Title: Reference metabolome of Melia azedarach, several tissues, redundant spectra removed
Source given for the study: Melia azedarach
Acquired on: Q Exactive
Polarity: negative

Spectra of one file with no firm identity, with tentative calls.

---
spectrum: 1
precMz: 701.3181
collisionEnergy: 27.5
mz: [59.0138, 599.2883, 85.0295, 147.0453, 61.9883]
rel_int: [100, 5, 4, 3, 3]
assignment: ["C2H3O2-", "C33H43O10-", null, null, null]
ID: Best ion formula, uncertain: C37H49O13-. Confidence 0.84.

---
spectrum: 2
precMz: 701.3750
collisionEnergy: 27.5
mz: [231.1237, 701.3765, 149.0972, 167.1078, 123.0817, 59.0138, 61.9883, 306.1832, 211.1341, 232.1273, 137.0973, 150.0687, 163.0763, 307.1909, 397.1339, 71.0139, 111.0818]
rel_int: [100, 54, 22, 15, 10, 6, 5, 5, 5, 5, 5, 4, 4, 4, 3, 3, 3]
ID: By mass alone: 149.0972 C10H13O-, 123.0817 C8H11O-, 59.0138 C2H3O2-.

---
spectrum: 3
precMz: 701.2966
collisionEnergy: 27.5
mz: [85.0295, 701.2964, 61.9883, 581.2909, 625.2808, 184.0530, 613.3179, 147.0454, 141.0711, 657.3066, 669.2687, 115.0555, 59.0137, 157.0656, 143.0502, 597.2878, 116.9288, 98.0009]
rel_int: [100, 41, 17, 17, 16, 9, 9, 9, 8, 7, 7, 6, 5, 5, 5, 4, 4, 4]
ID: Formula candidates: C39H40F3N4O5- (score 0.60, explains 93%); C42H39F2N4O4- (score 0.33, explains 97%). Under C39H40F3N4O5-: assigned ions: 657.3066 C38H40F3N4O3-, 613.3179 C37H40F3N4O-, 157.0656 C11H9O-, 147.0454 C9H7O2-, 143.0502 C10H7O-, 141.0711 C11H9-, 115.0555 C9H7-, 85.0295 C4H5O2-, 59.0137 C2H3O2-.

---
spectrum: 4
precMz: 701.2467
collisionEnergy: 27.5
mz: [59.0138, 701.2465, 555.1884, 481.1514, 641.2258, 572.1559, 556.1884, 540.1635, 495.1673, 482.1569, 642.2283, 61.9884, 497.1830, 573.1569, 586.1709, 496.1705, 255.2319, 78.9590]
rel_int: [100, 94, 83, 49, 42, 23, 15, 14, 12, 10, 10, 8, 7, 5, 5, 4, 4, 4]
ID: Neutral losses: C2H4O2 to 641.2258. By mass alone: 59.0138 C2H3O2-. Formula candidates: C36H37N4O11- (score 0.12, explains 93%).

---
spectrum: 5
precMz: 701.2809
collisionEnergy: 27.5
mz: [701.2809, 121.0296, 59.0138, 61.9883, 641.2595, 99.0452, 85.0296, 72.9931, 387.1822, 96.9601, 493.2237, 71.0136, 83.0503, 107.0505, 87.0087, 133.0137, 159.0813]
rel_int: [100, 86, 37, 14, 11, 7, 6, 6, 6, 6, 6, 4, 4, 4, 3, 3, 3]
assignment: ["C36H45O14- precursor", "C7H5O2-", "C2H3O2-", null, null, "C5H7O2-", "C4H5O2-", "C2HO3-", "C22H27O6-", null, "C29H33O7-", "C3H3O2-", "C5H7O-", "C7H7O-", null, null, null]
ID: Best ion formula, uncertain: C36H45O14-. Confidence 0.63.

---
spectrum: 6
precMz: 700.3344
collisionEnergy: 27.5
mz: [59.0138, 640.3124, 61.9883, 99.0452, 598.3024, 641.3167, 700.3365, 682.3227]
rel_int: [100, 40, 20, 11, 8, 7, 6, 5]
assignment: ["C2H3O2-", "C35H46NO10- (C2H4O2 lost)", null, "C5H7O2-", "C33H44NO9-", null, "C37H50NO12- precursor", null]
ID: Best ion formula, uncertain: C37H50NO12-. Confidence 0.86.

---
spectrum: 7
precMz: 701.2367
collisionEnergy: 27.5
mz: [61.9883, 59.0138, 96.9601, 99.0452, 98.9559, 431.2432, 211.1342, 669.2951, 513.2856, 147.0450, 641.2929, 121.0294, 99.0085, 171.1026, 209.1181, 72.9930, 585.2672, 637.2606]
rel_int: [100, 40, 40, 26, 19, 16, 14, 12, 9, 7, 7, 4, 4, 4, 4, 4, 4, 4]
assignment: [null, "C2H3O2-", null, "C5H7O2-", null, null, "C12H19O3-", null, null, "C9H7O2-", null, "C7H5O2-", "C4H3O3-", "C9H15O3-", null, null, null, null]
ID: Best ion formula, uncertain: C38H33N6O8-. Confidence 0.60.

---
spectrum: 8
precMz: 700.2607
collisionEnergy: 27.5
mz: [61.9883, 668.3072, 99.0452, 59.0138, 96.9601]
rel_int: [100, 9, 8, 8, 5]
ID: Formula candidates: C35H42NO14- (score 0.71, explains 73%). Under C35H42NO14-: fragment formulas: 99.0452 C5H7O2-, 59.0138 C2H3O2-.

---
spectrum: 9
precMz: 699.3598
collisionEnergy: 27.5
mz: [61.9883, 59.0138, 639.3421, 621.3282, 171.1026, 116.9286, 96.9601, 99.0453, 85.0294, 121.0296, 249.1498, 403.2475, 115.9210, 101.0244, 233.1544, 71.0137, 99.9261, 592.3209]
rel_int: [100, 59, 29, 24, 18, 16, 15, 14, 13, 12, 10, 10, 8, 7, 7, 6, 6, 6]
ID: By mass alone: 101.0244 C4H5O3-, 99.0453 C5H7O2-, 85.0294 C4H5O2-, 71.0137 C3H3O2-, 59.0138 C2H3O2-.

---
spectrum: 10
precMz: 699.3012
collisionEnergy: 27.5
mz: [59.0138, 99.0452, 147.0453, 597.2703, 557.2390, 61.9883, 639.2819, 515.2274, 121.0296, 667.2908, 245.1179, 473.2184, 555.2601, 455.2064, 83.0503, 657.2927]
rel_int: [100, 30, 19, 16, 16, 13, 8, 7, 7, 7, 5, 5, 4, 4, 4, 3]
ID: By mass alone: 99.0452 C5H7O2-, 59.0138 C2H3O2-.

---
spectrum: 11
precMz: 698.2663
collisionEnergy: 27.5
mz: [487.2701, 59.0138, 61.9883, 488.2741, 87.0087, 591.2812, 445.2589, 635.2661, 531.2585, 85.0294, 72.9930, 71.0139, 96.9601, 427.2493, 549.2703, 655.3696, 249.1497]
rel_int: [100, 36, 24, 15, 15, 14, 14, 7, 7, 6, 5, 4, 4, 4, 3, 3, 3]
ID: By mass alone: 87.0087 C3H3O3-, 85.0294 C4H5O2-, 72.9930 C2HO3-, 59.0138 C2H3O2-. Formula candidates: C25H49NO19P- (score 0.21, explains 94%).

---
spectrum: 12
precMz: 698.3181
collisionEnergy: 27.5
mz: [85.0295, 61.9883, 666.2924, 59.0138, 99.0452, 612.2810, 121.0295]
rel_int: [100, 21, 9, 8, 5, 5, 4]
assignment: ["C4H5O2-", null, "C36H44NO11- (CH4O lost)", "C2H3O2-", "C5H7O2-", null, null]
ID: Best ion formula, uncertain: C37H48NO12-. Confidence 0.81.

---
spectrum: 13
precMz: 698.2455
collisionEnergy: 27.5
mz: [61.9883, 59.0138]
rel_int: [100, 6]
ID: By mass alone: 59.0138 C2H3O2-. Formula candidates: C35H40NO14- (score 0.66, explains 100%).

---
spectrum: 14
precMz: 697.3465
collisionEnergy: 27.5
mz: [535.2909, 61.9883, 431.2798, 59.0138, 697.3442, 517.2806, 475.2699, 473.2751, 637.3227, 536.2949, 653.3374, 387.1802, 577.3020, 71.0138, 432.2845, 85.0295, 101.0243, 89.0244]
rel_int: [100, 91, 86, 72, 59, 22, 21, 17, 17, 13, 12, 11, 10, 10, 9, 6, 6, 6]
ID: Best ion formula, uncertain: C35H53O14-.

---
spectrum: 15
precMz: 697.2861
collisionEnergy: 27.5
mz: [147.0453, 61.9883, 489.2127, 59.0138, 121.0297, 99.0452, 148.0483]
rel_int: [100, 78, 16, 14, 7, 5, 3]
assignment: ["C9H7O2-", null, "C26H33O9-", "C2H3O2-", "C7H5O2-", "C5H7O2-", null]
ID: Best ion formula, uncertain: C37H45O13-. Confidence 0.80.

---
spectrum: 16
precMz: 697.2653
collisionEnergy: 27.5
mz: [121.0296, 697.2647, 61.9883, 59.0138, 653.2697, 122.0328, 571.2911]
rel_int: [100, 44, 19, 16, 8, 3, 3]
assignment: ["C7H5O2-", "C40H41O11- precursor", null, "C2H3O2-", null, null, null]
ID: Best ion formula, uncertain: C40H41O11-. Class: Carboxylic acids and derivatives. Confidence 0.64.

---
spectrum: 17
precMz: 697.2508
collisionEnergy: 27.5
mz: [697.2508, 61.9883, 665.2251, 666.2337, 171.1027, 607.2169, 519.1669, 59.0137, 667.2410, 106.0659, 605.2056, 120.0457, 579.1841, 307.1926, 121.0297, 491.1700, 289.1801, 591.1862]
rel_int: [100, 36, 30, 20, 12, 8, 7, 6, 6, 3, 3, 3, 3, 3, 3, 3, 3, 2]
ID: Neutral losses: CH2O to 667.2410, CH4O to 665.2251. By mass alone: 171.1027 C9H15O3-, 59.0137 C2H3O2-.

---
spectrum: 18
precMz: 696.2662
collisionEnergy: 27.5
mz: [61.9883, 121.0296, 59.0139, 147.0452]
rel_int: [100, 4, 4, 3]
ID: Best ion formula, uncertain: C36H42NO13-. Confidence 0.59.

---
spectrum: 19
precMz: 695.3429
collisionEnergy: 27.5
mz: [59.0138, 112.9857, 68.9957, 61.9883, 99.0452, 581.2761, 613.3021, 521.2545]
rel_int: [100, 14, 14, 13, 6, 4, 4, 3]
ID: By mass alone: 99.0452 C5H7O2-, 59.0138 C2H3O2-.

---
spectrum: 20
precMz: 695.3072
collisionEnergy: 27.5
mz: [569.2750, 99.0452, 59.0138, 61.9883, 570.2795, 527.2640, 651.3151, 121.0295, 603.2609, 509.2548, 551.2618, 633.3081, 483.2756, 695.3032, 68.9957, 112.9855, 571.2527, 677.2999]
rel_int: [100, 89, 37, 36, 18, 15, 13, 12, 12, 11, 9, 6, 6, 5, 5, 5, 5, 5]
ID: Ion formula C38H47O12-; adduct and structure open.

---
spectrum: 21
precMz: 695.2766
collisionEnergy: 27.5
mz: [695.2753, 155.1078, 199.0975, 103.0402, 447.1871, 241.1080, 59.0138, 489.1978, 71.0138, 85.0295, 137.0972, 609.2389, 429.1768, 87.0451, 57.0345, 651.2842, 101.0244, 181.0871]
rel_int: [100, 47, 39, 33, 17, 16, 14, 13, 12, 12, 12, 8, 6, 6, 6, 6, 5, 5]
assignment: ["C30H47O18- precursor", "C9H15O2-", "C10H15O4-", "C4H7O3-", "C20H31O11-", "C12H17O5-", "C2H3O2-", "C22H33O12-", "C3H3O2-", "C4H5O2-", "C9H13O-", null, "C20H29O10-", "C4H7O2-", "C3H5O-", null, "C4H5O3-", "C10H13O3-"]
ID: Best ion formula, uncertain: C30H47O18-. Confidence 0.58.
Candidates for C30H48O18 [M-H]-, with the chance of each: O=C(O)CC(=O)OCC1OC(OC2CC(O)CC3OC(C4CCC(O)CC4)C(OC4OC(CO)C(O)C(O)C4O)CC23)C(O)C(O)C1O: 8% | O=C(O)CC(=O)OCC1OC(OC2CC3C(O)CC(OC4OC(CO)C(O)C(O)C4O)CC3OC2C2CCC(O)CC2)C(O)C(O)C1O: 5% | other: 87%

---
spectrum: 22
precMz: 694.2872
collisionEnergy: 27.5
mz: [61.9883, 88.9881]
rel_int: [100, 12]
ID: Formula candidates: C37H44NO12- (score 0.67, explains 100%).

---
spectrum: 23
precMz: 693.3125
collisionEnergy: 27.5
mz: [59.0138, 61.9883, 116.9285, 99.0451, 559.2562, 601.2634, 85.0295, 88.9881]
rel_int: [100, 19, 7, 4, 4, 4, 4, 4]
assignment: ["C2H3O2-", null, null, "C5H7O2-", "C30H39O10-", null, null, null]
ID: Best ion formula, uncertain: C35H49O14-. Confidence 0.63.

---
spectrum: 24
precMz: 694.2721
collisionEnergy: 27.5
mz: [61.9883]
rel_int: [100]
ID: Best ion formula, uncertain: C33H44NO15-. Confidence 0.60.

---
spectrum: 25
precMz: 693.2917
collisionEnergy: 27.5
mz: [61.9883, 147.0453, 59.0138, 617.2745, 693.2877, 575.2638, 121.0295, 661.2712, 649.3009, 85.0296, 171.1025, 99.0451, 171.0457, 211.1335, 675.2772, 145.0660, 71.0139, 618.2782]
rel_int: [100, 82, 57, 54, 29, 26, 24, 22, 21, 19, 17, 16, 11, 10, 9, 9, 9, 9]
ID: Best ion formula, uncertain: C38H45O12-.
